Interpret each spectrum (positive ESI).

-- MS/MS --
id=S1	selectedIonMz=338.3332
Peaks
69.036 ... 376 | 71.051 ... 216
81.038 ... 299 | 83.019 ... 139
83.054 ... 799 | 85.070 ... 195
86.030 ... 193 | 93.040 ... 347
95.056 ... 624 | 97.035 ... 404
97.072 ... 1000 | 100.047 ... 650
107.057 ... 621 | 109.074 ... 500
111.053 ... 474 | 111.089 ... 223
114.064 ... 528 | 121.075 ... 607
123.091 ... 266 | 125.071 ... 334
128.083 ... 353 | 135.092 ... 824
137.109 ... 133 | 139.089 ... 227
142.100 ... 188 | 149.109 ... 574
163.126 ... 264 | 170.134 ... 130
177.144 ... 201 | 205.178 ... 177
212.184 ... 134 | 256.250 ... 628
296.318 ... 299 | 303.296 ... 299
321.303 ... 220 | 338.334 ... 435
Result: Neutral losses: H2O + NH3 to 303.296. Small ions: 135.092 C8H11N2+, 125.071 C6H9N2O+. RT 6.0 min.

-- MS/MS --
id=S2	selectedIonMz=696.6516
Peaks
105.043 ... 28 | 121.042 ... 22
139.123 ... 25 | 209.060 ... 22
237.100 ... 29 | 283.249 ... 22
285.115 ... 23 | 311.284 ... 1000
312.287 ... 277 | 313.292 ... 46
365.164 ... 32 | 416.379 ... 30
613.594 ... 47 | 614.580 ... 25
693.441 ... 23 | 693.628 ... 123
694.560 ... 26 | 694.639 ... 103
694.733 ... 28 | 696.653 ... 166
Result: Ion formula probably C43H86NO5+. This scan alone may not settle the call. RT 6.6 min.

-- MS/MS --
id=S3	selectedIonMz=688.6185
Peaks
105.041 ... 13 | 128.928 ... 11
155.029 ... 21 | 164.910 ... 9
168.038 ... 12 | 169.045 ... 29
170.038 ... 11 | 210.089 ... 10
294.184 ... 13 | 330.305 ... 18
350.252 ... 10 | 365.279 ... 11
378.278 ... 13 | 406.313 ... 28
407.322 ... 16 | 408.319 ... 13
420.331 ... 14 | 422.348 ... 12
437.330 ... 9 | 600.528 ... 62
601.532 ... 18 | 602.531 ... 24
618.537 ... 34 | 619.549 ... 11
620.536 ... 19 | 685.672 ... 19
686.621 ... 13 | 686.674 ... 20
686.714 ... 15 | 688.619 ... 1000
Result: Reads as inorganic or metal-containing ion. This scan alone may not settle the call. RT 5.5 min.

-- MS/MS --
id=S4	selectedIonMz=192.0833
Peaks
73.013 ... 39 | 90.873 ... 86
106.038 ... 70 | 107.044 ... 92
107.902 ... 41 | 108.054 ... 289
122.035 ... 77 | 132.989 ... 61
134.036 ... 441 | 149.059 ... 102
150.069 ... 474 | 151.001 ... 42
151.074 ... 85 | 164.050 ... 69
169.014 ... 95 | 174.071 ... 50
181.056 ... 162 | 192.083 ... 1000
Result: Neutral losses: H2O to 174.071. RT 0.4 min.

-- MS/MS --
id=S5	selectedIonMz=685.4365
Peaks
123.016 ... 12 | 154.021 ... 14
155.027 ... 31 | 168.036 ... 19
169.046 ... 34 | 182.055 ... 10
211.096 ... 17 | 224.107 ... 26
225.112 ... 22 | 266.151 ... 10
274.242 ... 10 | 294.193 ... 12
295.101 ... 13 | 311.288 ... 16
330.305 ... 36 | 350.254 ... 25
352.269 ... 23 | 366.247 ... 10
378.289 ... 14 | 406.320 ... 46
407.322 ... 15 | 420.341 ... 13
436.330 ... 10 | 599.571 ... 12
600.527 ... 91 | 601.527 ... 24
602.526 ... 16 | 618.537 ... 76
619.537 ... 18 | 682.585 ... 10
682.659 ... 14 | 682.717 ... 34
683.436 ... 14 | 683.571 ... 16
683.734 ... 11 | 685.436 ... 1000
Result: Ion formula C42H63NaO4P+; adduct and structure open. This ion alone may not settle the call. RT 7.9 min.

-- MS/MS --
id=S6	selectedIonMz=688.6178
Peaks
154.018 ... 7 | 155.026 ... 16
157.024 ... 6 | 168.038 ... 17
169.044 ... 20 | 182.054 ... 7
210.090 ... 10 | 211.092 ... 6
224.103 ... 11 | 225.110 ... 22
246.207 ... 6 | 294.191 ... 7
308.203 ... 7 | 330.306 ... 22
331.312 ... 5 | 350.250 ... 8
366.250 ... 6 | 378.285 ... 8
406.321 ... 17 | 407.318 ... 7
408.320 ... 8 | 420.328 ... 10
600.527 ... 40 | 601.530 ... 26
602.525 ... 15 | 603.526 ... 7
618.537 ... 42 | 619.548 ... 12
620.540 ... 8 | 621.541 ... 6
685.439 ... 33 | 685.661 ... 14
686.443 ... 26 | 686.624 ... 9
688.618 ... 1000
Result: Reads as inorganic or metal-containing ion. This scan alone may not settle the call. RT 7.8 min.

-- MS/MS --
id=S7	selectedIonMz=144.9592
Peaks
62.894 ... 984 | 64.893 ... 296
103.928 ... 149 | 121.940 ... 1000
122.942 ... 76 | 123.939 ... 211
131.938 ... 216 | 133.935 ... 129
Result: Reads as inorganic or metal-containing ion. RT 7.9 min.

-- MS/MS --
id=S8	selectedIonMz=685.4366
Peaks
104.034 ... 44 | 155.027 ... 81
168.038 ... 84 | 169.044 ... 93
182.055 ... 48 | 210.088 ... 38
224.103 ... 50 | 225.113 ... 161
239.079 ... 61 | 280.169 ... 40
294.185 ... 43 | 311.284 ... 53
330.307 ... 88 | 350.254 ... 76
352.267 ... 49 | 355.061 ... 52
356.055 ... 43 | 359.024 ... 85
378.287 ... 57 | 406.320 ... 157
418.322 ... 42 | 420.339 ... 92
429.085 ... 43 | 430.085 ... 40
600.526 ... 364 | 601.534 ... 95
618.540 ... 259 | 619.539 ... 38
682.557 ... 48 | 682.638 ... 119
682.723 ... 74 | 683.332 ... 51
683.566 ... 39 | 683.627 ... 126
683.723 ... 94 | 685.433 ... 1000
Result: Ion formula C42H63NaO4P+; adduct and structure open. This ion alone may not settle the call. RT 8.5 min.

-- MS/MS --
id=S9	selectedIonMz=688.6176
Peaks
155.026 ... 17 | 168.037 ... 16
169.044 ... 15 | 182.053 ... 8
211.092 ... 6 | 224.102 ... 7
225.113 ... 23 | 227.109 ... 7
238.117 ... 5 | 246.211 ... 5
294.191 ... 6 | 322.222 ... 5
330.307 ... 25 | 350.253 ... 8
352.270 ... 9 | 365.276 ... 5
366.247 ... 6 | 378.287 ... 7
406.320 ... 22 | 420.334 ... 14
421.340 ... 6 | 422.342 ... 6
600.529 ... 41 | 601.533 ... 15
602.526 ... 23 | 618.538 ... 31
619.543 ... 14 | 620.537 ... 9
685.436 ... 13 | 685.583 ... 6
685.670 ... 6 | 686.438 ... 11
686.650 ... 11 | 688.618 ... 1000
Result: Reads as inorganic or metal-containing ion. This scan alone may not settle the call. RT 7.3 min.

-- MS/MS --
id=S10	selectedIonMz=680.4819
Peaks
383.134 ... 32 | 439.201 ... 254
440.200 ... 56 [C25H31NO4P+] | 495.264 ... 962
496.268 ... 324 | 497.271 ... 55
551.327 ... 1000 [C34H48O4P+] | 552.333 ... 407
553.329 ... 79 | 607.392 ... 842 [C38H56O4P+]
608.396 ... 345 | 609.398 ... 51
663.455 ... 505 [C42H64O4P+] | 664.460 ... 292 [C42H65O4P+•]
665.458 ... 54 | 677.480 ... 33
678.679 ... 28
Result: Likely Tris(2,4-di-tert-butylphenyl)phosphate, CC(C)(C)c1ccc(OP(=O)(Oc2ccc(C(C)(C)C)cc2C(C)(C)C)Oc2ccc(C(C)(C)C)cc2C(C)(C)C)c(C(C)(C)C)c1 (C42H63O4P, [M+NH4]+). Likely class: Organic phosphoric acids and derivatives. RT 8.0 min.
Possible structures for C42H63O4P [M+NH4]+ (probability): Tris(2,4-di-tert-butylphenyl)phosphate, CC(C)(C)c1ccc(OP(=O)(Oc2ccc(C(C)(C)C)cc2C(C)(C)C)Oc2ccc(C(C)(C)C)cc2C(C)(C)C)c(C(C)(C)C)c1 (80%); none of these (20%)

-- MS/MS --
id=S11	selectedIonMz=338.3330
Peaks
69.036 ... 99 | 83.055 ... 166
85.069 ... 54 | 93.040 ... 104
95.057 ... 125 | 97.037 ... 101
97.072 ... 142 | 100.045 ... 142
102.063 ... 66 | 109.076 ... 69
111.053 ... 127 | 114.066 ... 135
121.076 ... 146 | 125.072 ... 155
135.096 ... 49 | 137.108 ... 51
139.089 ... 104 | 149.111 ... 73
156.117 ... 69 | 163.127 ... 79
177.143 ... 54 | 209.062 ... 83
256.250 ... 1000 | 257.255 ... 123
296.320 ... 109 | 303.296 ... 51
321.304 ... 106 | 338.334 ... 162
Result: Small ions: 137.108 C8H13N2+, 121.076 C7H9N2+, 114.066 C4H8N3O+, 109.076 C6H9N2+. RT 7.1 min.

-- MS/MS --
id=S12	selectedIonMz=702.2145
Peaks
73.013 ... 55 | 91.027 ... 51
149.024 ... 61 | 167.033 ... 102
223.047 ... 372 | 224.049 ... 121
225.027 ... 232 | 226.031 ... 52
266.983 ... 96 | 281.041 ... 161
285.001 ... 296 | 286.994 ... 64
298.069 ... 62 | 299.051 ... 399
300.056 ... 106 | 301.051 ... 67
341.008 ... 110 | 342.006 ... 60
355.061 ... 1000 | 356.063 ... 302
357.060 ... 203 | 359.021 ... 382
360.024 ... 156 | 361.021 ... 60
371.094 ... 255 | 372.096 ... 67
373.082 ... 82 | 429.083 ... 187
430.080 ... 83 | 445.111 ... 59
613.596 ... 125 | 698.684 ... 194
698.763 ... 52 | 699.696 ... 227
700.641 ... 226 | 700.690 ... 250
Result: Formula candidates: C32H36N3O15+ (77% of fragment height). RT 6.3 min.

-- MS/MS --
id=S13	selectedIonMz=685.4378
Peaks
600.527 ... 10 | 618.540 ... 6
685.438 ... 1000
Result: Ion formula C42H63NaO4P+; adduct and structure open. This ion alone may not settle the call. RT 8.0 min.

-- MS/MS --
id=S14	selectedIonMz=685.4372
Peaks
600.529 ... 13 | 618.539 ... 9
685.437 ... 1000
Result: Ion formula C42H63NaO4P+; adduct and structure open. This ion alone may not settle the call. RT 8.0 min.

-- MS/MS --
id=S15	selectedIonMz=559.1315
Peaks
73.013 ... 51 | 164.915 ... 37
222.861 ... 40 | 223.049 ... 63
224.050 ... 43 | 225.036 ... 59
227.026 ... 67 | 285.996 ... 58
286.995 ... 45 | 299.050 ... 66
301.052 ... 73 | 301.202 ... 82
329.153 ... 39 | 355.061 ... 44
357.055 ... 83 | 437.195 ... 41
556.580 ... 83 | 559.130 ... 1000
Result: Ion formula probably C26H25ClN6NaO3S+. This scan alone may not settle the call. RT 5.0 min.

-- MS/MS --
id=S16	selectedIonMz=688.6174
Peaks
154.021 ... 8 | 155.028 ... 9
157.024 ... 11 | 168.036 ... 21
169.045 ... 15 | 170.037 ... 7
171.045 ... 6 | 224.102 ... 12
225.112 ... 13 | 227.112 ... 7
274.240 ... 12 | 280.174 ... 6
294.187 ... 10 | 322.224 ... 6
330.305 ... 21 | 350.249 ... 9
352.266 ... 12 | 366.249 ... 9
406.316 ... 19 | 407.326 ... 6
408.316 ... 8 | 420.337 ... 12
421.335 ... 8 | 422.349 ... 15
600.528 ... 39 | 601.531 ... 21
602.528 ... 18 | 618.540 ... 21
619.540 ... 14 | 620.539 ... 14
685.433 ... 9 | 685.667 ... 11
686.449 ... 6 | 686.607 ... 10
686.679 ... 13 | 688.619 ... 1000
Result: Reads as inorganic or metal-containing ion. This scan alone may not settle the call. RT 6.1 min.

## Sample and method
Instrument: impact HD
Sample metadata: run type: blank
Dataset: Moorena bouillonii extracts
Keywords: Cyanobacterium, Moorena bouillonii
Accession: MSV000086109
